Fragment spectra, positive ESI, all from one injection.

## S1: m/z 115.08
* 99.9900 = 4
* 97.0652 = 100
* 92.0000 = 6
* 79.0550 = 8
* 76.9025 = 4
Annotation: No confident formula. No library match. Elutes at 7.6 min.

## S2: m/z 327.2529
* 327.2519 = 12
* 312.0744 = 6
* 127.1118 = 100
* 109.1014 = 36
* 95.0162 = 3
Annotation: Fragments with one fitting formula: 109.1014 C8H13+. No confident formula. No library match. Elutes at 7.6 min.

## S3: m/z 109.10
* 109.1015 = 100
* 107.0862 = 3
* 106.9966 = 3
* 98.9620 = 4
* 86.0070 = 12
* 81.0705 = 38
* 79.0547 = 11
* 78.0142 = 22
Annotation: Fragments with one fitting formula: 107.0862 C8H11+, 81.0705 C6H9+, 79.0547 C6H7+. No confident formula. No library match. Elutes at 7.6 min.

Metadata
Mass spectrometer: Q Exactive
Preparation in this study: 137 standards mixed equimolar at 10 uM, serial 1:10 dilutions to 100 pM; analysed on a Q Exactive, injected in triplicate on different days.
Sample: method: Q Exactive; run type: standard; material: mixture of 137 standard compounds; dose: 10 uM
Data set: 137 Standarts QE No Background
Tags: Calibration Curve, 137 Standards
Repository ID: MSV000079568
